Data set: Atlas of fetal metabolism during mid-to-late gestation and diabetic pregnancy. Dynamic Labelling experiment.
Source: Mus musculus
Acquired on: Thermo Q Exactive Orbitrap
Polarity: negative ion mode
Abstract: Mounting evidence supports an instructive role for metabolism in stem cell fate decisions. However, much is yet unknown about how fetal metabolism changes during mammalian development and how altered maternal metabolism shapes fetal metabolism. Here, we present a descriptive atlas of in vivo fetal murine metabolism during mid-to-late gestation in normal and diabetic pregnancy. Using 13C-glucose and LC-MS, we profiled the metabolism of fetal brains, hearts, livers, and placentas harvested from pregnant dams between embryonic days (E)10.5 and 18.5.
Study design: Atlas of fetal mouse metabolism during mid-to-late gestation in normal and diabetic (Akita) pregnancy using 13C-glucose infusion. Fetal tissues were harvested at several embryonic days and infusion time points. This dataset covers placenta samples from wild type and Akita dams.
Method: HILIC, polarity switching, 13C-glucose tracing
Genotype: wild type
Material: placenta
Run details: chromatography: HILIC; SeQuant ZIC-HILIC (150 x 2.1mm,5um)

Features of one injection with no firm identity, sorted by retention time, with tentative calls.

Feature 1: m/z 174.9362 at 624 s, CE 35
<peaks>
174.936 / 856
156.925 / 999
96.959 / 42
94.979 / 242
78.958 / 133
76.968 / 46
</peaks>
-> Reads as inorganic or metal-containing ion.

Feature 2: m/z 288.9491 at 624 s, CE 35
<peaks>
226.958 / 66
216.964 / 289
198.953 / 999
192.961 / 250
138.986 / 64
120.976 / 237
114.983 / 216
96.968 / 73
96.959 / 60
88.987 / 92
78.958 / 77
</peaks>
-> Reads as inorganic or metal-containing ion.

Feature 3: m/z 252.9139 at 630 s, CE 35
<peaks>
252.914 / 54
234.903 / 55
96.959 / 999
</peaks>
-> Reads as inorganic or metal-containing ion.

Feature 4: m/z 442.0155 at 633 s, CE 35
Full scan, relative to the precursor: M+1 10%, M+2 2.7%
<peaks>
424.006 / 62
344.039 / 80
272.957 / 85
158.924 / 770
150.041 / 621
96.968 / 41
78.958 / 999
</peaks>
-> Likely Guanosine diphosphate, Nc1nc(=O)c2ncn(C3OC(COP(=O)(O)OP(=O)(O)O)C(O)C3O)c2[nH]1 (C10H15N5O11P2, [M-H]-).

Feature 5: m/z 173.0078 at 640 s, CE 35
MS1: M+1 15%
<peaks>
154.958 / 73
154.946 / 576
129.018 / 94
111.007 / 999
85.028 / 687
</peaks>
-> Best ion formula, uncertain: C6H5O6-. A better scan would help confirm this.

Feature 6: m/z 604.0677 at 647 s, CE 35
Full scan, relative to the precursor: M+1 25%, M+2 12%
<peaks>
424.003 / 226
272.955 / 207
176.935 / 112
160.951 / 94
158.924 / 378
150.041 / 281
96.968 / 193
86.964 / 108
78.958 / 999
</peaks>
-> Ion formula C16H24N5O16P2-; adduct and structure open. A better scan would help confirm this. Much of the strong signal is not assigned to this ion.

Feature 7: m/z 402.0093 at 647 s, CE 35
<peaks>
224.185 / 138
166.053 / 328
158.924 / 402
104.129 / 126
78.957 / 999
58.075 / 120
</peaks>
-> Likely Cytidine 5'-diphosphate, N=c1ccn(C2OC(COP(=O)(O)OP(=O)(O)O)C(O)C2O)c(O)n1 (C9H15N3O11P2, [M-H]-). Much of the strong signal is not assigned to this ion.

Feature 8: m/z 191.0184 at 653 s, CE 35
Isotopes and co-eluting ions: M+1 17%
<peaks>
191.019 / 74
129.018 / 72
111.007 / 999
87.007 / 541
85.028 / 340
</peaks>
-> Ion formula C6H7O7-; adduct and structure open. A better scan would help confirm this.

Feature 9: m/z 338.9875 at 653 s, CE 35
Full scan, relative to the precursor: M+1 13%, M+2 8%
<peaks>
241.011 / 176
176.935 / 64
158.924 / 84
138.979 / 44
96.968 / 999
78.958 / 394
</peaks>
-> Best ion formula, uncertain: C6H13O12P2-. This spectrum alone may not be enough to confirm it.

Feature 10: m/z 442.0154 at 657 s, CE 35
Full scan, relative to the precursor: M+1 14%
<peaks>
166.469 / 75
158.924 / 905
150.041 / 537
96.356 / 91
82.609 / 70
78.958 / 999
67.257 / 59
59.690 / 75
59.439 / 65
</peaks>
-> Likely Guanosine diphosphate, Nc1nc(=O)c2ncn(C3OC(COP(=O)(O)OP(=O)(O)O)C(O)C3O)c2[nH]1 (C10H15N5O11P2, [M-H]-).

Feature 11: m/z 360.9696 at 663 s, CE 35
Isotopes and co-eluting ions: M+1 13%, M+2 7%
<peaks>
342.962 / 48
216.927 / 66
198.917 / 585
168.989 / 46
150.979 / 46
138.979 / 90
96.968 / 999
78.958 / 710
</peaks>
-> Reads as inorganic or metal-containing ion.

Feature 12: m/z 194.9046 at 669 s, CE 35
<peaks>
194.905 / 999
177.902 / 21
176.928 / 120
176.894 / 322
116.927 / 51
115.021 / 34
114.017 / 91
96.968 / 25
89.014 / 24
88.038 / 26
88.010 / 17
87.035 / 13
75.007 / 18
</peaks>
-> Reads as inorganic or metal-containing ion.

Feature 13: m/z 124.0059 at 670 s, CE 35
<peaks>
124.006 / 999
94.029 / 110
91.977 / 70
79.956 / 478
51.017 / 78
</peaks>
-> Reads as inorganic or metal-containing ion. The spectrum may be mixed.

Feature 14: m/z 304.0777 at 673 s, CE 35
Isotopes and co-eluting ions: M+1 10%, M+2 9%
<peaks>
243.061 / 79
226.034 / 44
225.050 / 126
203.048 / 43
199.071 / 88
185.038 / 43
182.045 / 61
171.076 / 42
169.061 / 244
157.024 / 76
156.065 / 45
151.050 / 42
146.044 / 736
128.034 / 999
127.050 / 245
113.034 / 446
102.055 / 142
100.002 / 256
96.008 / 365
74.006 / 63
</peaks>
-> Ion C10H14N3O8-, likely [M-H]- of C10H15N3O8; structure open.

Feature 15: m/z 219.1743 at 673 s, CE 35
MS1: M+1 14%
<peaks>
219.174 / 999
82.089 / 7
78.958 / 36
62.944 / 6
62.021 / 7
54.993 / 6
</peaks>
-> Best ion formula, uncertain: C15H23O-.

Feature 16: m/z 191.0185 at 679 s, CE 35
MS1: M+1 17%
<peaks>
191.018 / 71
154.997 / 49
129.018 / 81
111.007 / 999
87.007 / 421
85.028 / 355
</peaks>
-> Best ion formula, uncertain: C6H7O7-. This spectrum alone may not be enough to confirm it.

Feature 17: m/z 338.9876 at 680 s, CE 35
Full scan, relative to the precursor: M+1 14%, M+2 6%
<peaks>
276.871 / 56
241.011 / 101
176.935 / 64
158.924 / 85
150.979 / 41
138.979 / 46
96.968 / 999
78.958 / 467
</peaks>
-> Best ion formula, uncertain: C6H13O12P2-. This spectrum alone may not be enough to confirm it.

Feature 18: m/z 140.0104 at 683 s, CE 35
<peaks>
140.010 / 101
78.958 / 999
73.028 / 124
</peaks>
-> Reads as inorganic or metal-containing ion. The spectrum may be mixed.

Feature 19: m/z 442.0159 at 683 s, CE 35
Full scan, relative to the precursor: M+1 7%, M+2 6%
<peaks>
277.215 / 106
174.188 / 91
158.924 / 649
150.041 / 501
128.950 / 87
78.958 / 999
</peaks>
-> Likely Guanosine diphosphate, Nc1nc(=O)c2ncn(C3OC(COP(=O)(O)OP(=O)(O)O)C(O)C3O)c2[nH]1 (C10H15N5O11P2, [M-H]-).

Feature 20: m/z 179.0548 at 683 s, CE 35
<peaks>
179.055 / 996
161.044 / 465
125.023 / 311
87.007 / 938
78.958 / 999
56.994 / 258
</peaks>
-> Best ion formula, uncertain: C6H11O6-. The spectrum may be mixed.

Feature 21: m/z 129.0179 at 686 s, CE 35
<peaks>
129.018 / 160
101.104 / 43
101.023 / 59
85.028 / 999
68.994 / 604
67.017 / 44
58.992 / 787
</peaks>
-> Best ion formula, uncertain: C5H5O4-. The spectrum may be mixed.

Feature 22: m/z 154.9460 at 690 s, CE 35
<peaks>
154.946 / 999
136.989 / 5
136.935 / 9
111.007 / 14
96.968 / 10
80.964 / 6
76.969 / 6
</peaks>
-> Reads as inorganic or metal-containing ion.
